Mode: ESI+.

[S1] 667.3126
- 621.2754 <100>
- 622.2632 <42>
- 411.0995 <42>
- 665.2943 <38>
- 547.2382 <31>
- 625.2657 <26> "C35H37N4O7+ loss of C3H6"
- 448.2258 <20> "C31H30NO2+"
- 545.2194 <20> "C35H31NO5+•"
- 345.2329 <17> "C24H29N2+"
- 405.2044 <17>
- 577.2281 <16>
- 517.2217 <15>
- 519.2297 <15>
- 458.2086 <14>
-> Tentative composition C38H43N4O7+. Class: Tetrapyrroles and derivatives. (p = 0.59). Retention time: 571 s.
Candidates for C38H42N4O7 [M+H]+, with the chance of each: 18% CCOC(=O)CC(O)=c1c(C)c2[nH]c1=CC1=NC(=CC3=NC(=CC4=NC(=C2)C(C)=C4CCC(=O)OC)C(CCC(=O)OC)=C3C)C(C)=C1C | 7% COC(=O)CCC1=C(C)C2=NC1=CC1=NC(=Cc3[nH]c(c(=C(C)O)c3C)=CC3=NC(=C2)C(CCC(=O)OC)=C3C)C(C)=C1CCC(=O)OC | 3% COC(=O)CCC1=C(C)C2=NC1=Cc1[nH]c(c(=C(C)O)c1C)=CC1=NC(=CC3=NC(=C2)C(C)=C3CCC(=O)OC)C(CCC(=O)OC)=C1C | 72% something else

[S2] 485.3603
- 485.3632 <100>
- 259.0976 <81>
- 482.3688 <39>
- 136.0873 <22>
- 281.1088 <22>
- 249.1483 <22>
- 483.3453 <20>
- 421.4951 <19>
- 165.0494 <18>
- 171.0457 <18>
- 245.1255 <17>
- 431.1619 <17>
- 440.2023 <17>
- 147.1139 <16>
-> Formula: undetermined. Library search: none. Retention time: 586 s.

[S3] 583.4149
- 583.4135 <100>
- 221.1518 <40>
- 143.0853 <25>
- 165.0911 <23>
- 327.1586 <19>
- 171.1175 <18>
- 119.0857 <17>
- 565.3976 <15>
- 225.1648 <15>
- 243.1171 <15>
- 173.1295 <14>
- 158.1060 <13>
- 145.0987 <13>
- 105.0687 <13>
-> Tentative composition C40H55O3+. Retention time: 570 s.

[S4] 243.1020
- 189.0549 <100> "C11H9O3+ loss of C4H6"
- 243.1005 <99> "C15H15O3+ precursor"
- 131.0479 <49>
- 187.0386 <14> "C11H7O3+ loss of C4H8"
- 201.0560 <14>
- 173.0588 <13> "C11H9O2+ loss of C4H6O"
- 190.0582 <12>
- 142.0721 <11>
- 159.0413 <11>
- 147.0431 <11> "C9H7O2+ loss of C6H8O"
- 175.0383 <11> "C10H7O3+ loss of C5H8"
- 160.0512 <10>
- 130.0652 <9>
- 185.0615 <9>
-> Composition C15H15O3+; not identified further. This scan alone may not settle the call. (p = 0.98). Retention time: 567 s.
Candidates, with the chance of each: 9% Meranzin, COc1ccc2ccc(=O)oc2c1CC(O)C(C)(C)O as [M+H-2H2O]+ | 8% Micromarin F, COc1ccc2ccc(=O)oc2c1CC=C(C)CO as [M+H-H2O]+ | 6% Auraptenol, C=C(C)C(O)Cc1c(OC)ccc2ccc(=O)oc12 as [M+H-H2O]+ | 4% 8-(2,3-dihydroxypentyl)-7-methoxychromen-2-one, CCC(O)C(O)Cc1c(OC)ccc2ccc(=O)oc12 as [M+H-2H2O]+ | 73% something else

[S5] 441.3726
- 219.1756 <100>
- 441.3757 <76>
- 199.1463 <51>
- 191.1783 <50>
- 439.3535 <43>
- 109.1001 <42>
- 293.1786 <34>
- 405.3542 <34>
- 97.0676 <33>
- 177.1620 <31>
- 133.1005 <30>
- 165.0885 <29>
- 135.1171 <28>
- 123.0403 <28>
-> Low-mass fragments fit 135.1171 C10H15+, 133.1005 C10H13+. Formula: undetermined. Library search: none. Retention time: 585 s.

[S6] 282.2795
- 282.2797 <100> "C18H36NO+ precursor"
- 247.2417 <16> "C18H31+ loss of H2O + NH3"
- 265.2533 <14> "C18H33O+ loss of NH3"
- 83.0855 <11> "C6H11+"
- 97.1002 <9> "C7H13+"
- 97.0630 <8>
- 111.1166 <7> "C8H15+"
- 149.1312 <7>
- 100.0761 <7> "C5H10NO+"
- 151.1513 <7>
- 121.1006 <6> "C9H13+"
- 111.0786 <6>
- 266.2597 <5>
- 226.2150 <5>
-> Likely formula C18H35NO ([M+H]+, ion C18H36NO+). (p = 0.79). Retention time: 557 s.

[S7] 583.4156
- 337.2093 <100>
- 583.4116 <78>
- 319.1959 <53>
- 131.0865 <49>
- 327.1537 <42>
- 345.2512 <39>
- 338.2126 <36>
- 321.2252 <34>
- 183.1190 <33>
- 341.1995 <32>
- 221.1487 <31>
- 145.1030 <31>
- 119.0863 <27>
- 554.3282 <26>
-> Tentative composition C40H55O3+. This scan alone may not settle the call. Much of the strong signal is not assigned to this ion. Retention time: 566 s.

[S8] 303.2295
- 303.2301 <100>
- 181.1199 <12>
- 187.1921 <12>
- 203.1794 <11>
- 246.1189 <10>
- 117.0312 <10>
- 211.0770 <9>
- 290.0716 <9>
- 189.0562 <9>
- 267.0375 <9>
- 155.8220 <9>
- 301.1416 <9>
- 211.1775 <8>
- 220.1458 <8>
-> Tentative composition C18H32NaO2+. Retention time: 567 s.

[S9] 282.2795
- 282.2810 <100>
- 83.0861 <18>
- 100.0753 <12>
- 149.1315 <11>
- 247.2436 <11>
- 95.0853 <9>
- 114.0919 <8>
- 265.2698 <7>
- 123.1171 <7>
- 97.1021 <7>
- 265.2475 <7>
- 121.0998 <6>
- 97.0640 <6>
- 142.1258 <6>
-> Low-mass fragments fit 123.1171 C9H15+, 114.0919 C6H12NO+, 95.0853 C7H11+, 83.0861 C6H11+. Formula: undetermined. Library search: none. Retention time: 561 s.

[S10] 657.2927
- 611.2508 <100> "C34H35N4O7+ loss of C2H6O"
- 657.2904 <67> "C36H41N4O8+ precursor"
- 613.3027 <46> "C35H41N4O6+ loss of CO2"
- 612.2546 <43>
- 614.3046 <22>
- 584.2637 <16> "C35H38NO7+ loss of CH3N3O"
- 524.2443 <16> "C33H34NO5+"
- 523.2314 <15>
- 423.2171 <13>
- 583.2535 <10> "C33H35N4O6+ loss of C3H6O2"
- 481.2217 <10>
- 497.2577 <8> "C35H33N2O+"
- 585.2729 <8>
- 655.3085 <7>
-> Tentative composition C36H41N4O8+. (p = 0.51). Retention time: 592 s.

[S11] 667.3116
- 621.2711 <100> "C36H37N4O6+ loss of C2H6O"
- 622.2711 <42>
- 547.2336 <26> "C33H31N4O4+"
- 411.1067 <13>
- 548.2416 <11> "C35H34NO5+"
- 623.2776 <10>
- 502.2126 <8> "C32H28N3O3+"
- 503.2287 <8> "C28H31N4O5+"
- 475.2094 <7>
- 667.3149 <7> "C38H43N4O7+ precursor"
- 354.1604 <7> "C23H20N3O+"
- 578.2569 <6>
- 338.1320 <5>
- 473.1956 <5>
-> Tentative composition C38H43N4O7+. (p = 0.51). Retention time: 569 s.

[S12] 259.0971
- 259.0975 <100> "C15H15O4+ precursor"
- 229.0502 <16> "C13H9O4+ loss of C2H6"
- 227.0717 <6>
- 217.0509 <4>
- 201.0556 <4>
- 205.0479 <4>
- 213.0545 <3> "C13H9O3+ loss of C2H6O"
- 243.0667 <3>
- 244.0730 <3> "C14H12O4+•"
- 189.0539 <2> "C11H9O3+ loss of C4H6O"
- 230.0541 <2>
- 217.0838 <2>
- 228.0760 <1>
- 199.0750 <1> "C13H11O2+ loss of C2H4O2"
-> Composition C15H15O4+; not identified further. This scan alone may not settle the call. (p = 0.96). Retention time: 575 s.

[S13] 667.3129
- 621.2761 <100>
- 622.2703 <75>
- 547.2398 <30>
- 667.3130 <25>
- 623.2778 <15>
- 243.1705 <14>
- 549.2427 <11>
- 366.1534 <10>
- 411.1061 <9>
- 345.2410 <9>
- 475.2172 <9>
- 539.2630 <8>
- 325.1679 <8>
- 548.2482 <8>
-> Tentative composition C38H43N4O7+. Retention time: 569 s.

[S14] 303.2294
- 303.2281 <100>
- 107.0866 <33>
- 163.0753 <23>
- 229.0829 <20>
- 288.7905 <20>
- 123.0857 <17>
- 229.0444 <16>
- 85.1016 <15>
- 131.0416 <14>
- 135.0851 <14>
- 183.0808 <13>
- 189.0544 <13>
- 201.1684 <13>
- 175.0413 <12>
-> Composition C18H32NaO2+; not identified further. This ion alone may not settle the call. Much of the strong signal is not assigned to this ion. Retention time: 568 s.

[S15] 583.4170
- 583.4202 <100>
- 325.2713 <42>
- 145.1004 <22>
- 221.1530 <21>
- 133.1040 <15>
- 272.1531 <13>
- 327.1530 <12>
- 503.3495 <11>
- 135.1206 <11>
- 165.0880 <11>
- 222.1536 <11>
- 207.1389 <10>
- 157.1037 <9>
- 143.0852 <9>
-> Low-mass fragments fit 143.0852 C11H11+. Formula: undetermined. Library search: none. Retention time: 575 s.

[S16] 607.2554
- 607.2577 <100> "C35H35N4O6+ precursor"
- 349.1411 <36> "C20H19N3O3+•"
- 547.2355 <34>
- 548.2402 <25> "C33H32N4O4+•"
- 502.2361 <11>
- 401.1233 <11> "C22H17N4O4+"
- 475.2087 <10> "C27H29N3O5+•"
- 605.3940 <9>
- 431.2244 <8>
- 445.2078 <8>
- 345.2430 <8>
- 605.3016 <7>
- 549.2440 <7>
- 480.2491 <6>
-> Tentative composition C35H35N4O6+. This scan alone may not settle the call. (p = 0.81). Retention time: 562 s.
Candidates for C35H34N4O6 [M+H]+, with the chance of each: 8% C=Cc1c(C)c2cc3nc(cc4[nH]c(cc5nc(cc1[nH]2)C(C)=C5CCC(=O)O)c(C)c4C=CC(=O)O)C(CCC(=O)O)=C3C | 7% C=CC1=C(C)c2cc3[nH]c(cc4nc(cc5[nH]c(cc1n2)c(C)c5CCC(=O)O)C(C)=C4C=CC(=O)O)c(CCC(=O)O)c3C | 85% something else

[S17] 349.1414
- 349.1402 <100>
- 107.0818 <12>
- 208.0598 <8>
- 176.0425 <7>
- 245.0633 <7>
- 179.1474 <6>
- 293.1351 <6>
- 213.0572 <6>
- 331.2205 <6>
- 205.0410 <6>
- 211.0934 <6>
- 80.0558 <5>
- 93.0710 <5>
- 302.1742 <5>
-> Tentative composition C20H22NaO4+. This scan alone may not settle the call. Retention time: 576 s.

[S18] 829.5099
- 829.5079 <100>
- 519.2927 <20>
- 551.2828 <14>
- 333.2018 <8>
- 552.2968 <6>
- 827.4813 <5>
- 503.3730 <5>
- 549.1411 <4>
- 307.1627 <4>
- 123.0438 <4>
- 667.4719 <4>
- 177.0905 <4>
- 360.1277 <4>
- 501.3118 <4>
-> Low-mass fragments fit 123.0438 C7H7O2+. Formula: undetermined. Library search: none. Retention time: 572 s.

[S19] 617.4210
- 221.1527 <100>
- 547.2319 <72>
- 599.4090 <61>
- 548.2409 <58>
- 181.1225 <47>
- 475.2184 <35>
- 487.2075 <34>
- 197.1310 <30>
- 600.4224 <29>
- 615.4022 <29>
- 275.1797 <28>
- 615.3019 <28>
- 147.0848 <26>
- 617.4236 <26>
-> Tentative composition C40H57O5+. Much of the strong signal is not assigned to this ion. Retention time: 580 s.

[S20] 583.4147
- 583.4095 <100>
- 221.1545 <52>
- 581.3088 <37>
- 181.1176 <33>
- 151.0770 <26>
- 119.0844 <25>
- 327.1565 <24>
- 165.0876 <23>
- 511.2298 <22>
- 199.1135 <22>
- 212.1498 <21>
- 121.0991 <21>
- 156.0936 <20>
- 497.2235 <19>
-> Formula: undetermined. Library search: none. Retention time: 571 s.

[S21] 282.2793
- 282.2794 <100> "C18H36NO+ precursor"
- 265.2535 <18> "C18H33O+ loss of NH3"
- 247.2413 <12> "C18H31+ loss of H2O + NH3"
- 97.1010 <9> "C7H13+"
- 114.0911 <7> "C6H12NO+"
- 135.1174 <6> "C10H15+"
- 81.0692 <6> "C6H9+"
- 128.1067 <5> "C7H14NO+"
- 121.0987 <4>
- 111.1160 <4> "C8H15+"
- 266.2555 <4>
- 170.1543 <4> "C10H20NO+"
- 83.0847 <4> "C6H11+"
- 100.0760 <3> "C5H10NO+"
-> Likely formula C18H35NO ([M+H]+, ion C18H36NO+). Class: Fatty Acyls. (p = 0.87). Retention time: 558 s.

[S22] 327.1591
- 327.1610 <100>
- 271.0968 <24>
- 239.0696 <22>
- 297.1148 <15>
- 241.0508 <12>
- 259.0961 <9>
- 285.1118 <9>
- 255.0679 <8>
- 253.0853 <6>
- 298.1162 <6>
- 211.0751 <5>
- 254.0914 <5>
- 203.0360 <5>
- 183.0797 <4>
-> Mass differences fit C3H6 to 285.1118, C4H8 to 271.0968, C5H8 to 259.0961. Formula: undetermined. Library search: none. Retention time: 593 s.

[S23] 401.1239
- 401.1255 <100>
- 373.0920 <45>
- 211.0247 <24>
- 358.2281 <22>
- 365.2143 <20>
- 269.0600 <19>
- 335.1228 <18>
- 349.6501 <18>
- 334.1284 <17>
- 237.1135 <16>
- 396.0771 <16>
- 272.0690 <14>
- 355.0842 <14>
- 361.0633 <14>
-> Mass differences fit C2H4 to 373.0920. Formula: undetermined. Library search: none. Retention time: 570 s.

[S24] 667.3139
- 621.2687 <100> "C36H37N4O6+ loss of C2H6O"
- 622.2726 <42>
- 411.1014 <32>
- 473.2418 <24> "C29H33N2O4+"
- 592.1616 <23>
- 548.2328 <22> "C37H30N3O2+"
- 436.3132 <21> "C33H40+•"
- 636.3028 <19>
- 429.1696 <18>
- 547.2248 <18>
- 575.2694 <17>
- 436.2259 <17> "C30H30NO2+"
- 650.2786 <17>
- 345.2395 <16>
-> Tentative composition C38H43N4O7+. This scan alone may not settle the call. (p = 0.70). Retention time: 582 s.
Candidates for C38H42N4O7 [M+H]+, with the chance of each: 10% CCOC(=O)CC(O)=c1c(C)c2[nH]c1=CC1=NC(=CC3=NC(=CC4=NC(=C2)C(C)=C4CCC(=O)OC)C(CCC(=O)OC)=C3C)C(C)=C1C | 7% COC(=O)CCC1=C(C)C2=NC1=CC1=NC(=Cc3[nH]c(c(=C(C)O)c3C)=CC3=NC(=C2)C(CCC(=O)OC)=C3C)C(C)=C1CCC(=O)OC | 83% something else

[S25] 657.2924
- 611.2507 <100> "C34H35N4O7+ loss of C2H6O"
- 657.2916 <72> "C36H41N4O8+ precursor"
- 613.3033 <59> "C35H41N4O6+ loss of CO2"
- 612.2535 <39>
- 614.3052 <28>
- 523.2345 <18>
- 481.2195 <11> "C26H31N3O6+•"
- 524.2376 <10> "C28H34N3O7+"
- 584.2634 <10> "C35H38NO7+ loss of CH3N3O"
- 583.2598 <10>
- 497.2557 <10>
- 482.2316 <9> "C31H32NO4+"
- 423.2152 <9>
- 541.2448 <8> "C31H33N4O5+"
-> Tentative composition C36H41N4O8+. (p = 0.51). Retention time: 591 s.

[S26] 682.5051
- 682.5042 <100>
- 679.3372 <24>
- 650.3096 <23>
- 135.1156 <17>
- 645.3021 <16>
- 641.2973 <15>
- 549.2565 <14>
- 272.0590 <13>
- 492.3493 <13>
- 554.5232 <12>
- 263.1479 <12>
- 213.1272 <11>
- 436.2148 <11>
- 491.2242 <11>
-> Tentative composition C42H68NO6+. This scan alone may not settle the call. Retention time: 574 s.

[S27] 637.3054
- 637.3058 <100> "C33H51O8P2+ precursor"
- 581.2421 <64> "C29H43O8P2+ loss of C4H8"
- 337.0235 <42> "C11H15O8P2+"
- 393.0863 <29> "C15H23O8P2+"
- 525.1810 <21> "C25H35O8P2+"
- 582.2490 <17> "C29H44O8P2+•"
- 147.1167 <12> "C11H15+"
- 469.1214 <12>
- 526.1836 <7>
- 338.0273 <6>
- 227.0480 <6>
- 239.0448 <5> "C4H17O7P2+"
- 583.2585 <5> "C29H45O8P2+ loss of C4H6"
- 635.2861 <4>
-> Tentative composition C33H51O8P2+. (p = 0.58). Retention time: 593 s.
Candidates for C33H50O8P2 [M+H]+, with the chance of each: 47% CC(C)(C)c1ccc(OP2(=O)OCC3(CO2)COP(=O)(Oc2ccc(C(C)(C)C)cc2C(C)(C)C)OC3)c(C(C)(C)C)c1 | 53% something else

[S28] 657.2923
- 611.2510 <100> "C34H35N4O7+ loss of C2H6O"
- 657.2950 <84> "C36H41N4O8+ precursor"
- 613.3066 <77>
- 612.2568 <59>
- 524.2367 <42> "C28H34N3O7+"
- 525.2480 <37>
- 614.3031 <36>
- 523.2315 <31>
- 409.2055 <26>
- 435.2339 <26>
- 495.2417 <24> "C35H31N2O+"
- 421.1984 <24> "C21H29N2O7+"
- 423.2151 <23>
- 482.2233 <22> "C33H28N3O+"
-> Tentative composition C36H41N4O8+. (p = 0.51). Retention time: 589 s.

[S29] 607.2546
- 607.2553 <100> "C35H35N4O6+ precursor"
- 547.2339 <24> "C33H31N4O4+ loss of C2H4O2"
- 475.2126 <18> "C30H27N4O2+"
- 548.2394 <16> "C33H32N4O4+•"
- 487.2107 <10>
- 502.2370 <10> "C34H32NO3+"
- 349.1419 <10>
- 401.1237 <8> "C22H17N4O4+"
- 431.2238 <7> "C29H27N4+"
- 549.2460 <6>
- 476.2188 <5>
- 503.2433 <5>
- 417.2007 <4>
- 459.2170 <4>
-> Tentative composition C35H35N4O6+. This scan alone may not settle the call. (p = 0.81). Retention time: 561 s.
Candidates for C35H34N4O6 [M+H]+, with the chance of each: 8% C=Cc1c(C)c2cc3nc(cc4[nH]c(cc5nc(cc1[nH]2)C(C)=C5CCC(=O)O)c(C)c4C=CC(=O)O)C(CCC(=O)O)=C3C | 7% C=CC1=C(C)c2cc3[nH]c(cc4nc(cc5[nH]c(cc1n2)c(C)c5CCC(=O)O)C(C)=C4C=CC(=O)O)c(CCC(=O)O)c3C | 85% something else

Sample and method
Organism: Citrus sinensis
Mass spectrometer: maXis 4G
Preparation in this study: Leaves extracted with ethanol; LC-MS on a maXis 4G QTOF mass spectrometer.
Run details: method: maXis 4G LC-MS; material: leaf; extract: ethanol
Dataset: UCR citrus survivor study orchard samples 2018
